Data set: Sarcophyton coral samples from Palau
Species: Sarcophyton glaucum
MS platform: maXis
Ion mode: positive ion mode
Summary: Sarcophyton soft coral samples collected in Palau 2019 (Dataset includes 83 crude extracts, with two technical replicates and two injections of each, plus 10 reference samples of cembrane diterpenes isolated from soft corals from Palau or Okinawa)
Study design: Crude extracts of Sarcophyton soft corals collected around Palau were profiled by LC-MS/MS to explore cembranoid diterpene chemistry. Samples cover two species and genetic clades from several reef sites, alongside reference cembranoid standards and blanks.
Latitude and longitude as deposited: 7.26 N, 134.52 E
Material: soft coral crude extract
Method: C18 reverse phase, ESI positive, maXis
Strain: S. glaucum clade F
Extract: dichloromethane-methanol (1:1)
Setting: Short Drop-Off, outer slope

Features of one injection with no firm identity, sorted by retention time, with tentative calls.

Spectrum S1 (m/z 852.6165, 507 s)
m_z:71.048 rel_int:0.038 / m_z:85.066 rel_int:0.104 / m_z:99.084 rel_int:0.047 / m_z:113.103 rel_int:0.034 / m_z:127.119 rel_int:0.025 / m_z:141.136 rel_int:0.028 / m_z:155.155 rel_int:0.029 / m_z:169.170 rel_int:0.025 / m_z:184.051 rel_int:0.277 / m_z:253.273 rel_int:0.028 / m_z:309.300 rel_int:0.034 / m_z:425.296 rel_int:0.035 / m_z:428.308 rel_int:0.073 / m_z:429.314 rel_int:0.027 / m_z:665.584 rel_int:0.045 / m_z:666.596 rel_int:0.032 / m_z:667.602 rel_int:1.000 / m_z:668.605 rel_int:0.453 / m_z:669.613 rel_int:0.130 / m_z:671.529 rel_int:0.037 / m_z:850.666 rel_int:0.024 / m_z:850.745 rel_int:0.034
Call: Best ion formula, uncertain: C48H87NO9P+.
Fragment ions: 184.051 = C12H8O2+• | 665.584 = C38H82O6P+ | 667.602 = C45H79O3+

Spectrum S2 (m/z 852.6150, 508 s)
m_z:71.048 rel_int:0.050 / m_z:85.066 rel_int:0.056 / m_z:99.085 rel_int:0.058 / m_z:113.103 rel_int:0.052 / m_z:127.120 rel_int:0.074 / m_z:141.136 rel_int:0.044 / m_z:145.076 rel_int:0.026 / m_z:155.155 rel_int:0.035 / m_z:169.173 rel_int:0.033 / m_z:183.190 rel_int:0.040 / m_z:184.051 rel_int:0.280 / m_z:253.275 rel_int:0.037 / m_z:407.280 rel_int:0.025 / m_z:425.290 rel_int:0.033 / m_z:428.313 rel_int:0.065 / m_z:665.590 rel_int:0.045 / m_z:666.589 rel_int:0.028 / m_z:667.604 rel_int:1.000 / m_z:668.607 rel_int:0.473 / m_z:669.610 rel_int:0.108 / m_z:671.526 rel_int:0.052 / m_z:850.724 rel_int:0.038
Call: Best ion formula, uncertain: C48H87NO9P+.
Fragment ions: 71.048 = C4H7O+ | 184.051 = C12H8O2+• | 428.313 = C20H47NO6P+ | 667.604 = C45H79O3+ | 671.526 = C42H71O6+

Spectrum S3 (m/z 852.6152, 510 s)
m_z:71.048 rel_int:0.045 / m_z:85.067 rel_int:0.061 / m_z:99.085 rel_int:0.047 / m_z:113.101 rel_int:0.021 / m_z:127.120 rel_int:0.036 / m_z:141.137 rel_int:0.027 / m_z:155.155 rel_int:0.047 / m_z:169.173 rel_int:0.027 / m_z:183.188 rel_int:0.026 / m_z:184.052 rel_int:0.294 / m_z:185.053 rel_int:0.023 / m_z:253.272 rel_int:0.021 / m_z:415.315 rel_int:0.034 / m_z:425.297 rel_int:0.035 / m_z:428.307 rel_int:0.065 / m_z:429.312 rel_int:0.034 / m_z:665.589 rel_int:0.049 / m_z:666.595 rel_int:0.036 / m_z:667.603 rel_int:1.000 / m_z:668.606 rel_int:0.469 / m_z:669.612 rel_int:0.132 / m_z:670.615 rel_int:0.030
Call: Best ion formula, uncertain: C48H87NO9P+.
Fragment ions: 665.589 = C45H77O3+ | 667.603 = C45H79O3+

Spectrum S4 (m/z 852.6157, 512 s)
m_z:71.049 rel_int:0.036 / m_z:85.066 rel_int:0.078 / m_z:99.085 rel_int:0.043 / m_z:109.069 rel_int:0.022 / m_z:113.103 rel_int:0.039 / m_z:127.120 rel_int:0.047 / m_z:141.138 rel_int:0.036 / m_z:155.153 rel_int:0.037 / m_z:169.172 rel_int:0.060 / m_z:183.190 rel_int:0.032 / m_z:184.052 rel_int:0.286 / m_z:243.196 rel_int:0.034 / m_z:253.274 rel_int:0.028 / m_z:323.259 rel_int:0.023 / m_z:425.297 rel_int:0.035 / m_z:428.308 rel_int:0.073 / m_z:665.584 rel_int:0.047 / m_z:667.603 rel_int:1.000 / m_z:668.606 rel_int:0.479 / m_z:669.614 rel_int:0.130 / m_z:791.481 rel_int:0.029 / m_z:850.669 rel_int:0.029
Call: Best ion formula, uncertain: C48H87NO9P+.
Fragment ions: 665.584 = C38H82O6P+ | 667.603 = C45H79O3+

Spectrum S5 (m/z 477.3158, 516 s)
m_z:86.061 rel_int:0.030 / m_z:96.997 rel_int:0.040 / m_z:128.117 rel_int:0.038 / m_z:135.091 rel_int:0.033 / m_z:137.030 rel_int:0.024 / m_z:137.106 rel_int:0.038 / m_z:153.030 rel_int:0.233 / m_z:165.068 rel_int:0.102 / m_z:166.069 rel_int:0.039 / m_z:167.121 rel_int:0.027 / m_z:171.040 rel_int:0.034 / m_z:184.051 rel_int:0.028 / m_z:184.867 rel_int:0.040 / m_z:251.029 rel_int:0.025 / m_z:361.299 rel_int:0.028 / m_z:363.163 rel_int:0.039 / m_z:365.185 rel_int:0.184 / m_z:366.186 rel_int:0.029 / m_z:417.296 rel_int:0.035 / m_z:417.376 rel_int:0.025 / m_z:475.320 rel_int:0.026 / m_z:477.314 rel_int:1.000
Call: Low-mass fragments fit 171.040 C6H7N2O4+, 153.030 C6H5N2O3+.

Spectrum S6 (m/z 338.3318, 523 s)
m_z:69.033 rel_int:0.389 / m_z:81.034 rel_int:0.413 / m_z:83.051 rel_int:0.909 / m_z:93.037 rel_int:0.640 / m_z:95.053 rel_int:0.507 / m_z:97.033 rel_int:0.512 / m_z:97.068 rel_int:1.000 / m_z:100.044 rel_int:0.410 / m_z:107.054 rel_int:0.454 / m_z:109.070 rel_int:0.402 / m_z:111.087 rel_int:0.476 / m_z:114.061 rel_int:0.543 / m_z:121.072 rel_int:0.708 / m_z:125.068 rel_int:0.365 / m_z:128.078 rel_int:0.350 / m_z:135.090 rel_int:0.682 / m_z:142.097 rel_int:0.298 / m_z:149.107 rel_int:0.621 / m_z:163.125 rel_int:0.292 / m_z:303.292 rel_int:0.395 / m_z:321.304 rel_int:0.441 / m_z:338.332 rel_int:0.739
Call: Neutral losses: NH3 to 321.304. Low-mass fragments fit 81.034 C5H5O+.

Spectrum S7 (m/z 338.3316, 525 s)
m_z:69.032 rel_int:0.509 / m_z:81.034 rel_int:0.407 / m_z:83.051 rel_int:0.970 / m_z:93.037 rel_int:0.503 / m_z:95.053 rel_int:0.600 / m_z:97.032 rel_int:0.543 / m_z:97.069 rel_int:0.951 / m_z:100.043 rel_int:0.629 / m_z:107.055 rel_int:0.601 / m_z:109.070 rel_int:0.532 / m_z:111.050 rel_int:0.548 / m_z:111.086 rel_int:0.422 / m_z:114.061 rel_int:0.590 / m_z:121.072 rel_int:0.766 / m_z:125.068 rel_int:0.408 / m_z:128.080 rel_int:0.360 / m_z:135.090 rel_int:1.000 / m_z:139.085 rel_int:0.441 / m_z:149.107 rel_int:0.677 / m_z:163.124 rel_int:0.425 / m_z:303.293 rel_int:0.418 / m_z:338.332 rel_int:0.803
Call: Neutral losses: H2O + NH3 to 303.293.

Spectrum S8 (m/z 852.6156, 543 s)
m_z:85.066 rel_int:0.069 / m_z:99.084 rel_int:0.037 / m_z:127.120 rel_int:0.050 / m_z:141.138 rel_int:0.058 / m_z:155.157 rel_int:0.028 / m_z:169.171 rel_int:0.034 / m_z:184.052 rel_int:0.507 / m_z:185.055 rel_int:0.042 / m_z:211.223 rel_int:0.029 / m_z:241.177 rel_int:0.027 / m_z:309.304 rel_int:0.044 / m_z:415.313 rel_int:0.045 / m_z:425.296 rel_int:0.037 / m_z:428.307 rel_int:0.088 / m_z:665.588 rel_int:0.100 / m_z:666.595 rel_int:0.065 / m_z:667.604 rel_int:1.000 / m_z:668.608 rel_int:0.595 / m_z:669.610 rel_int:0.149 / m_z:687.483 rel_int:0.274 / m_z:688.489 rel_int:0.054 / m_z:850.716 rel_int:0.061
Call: Best ion formula, uncertain: C48H87NO9P+.
Fragment ions: 665.588 = C45H77O3+ | 666.595 = C41H81NO3P+ | 667.604 = C45H79O3+ | 668.608 = C41H83NO3P+ | 688.489 = C37H71NO8P+
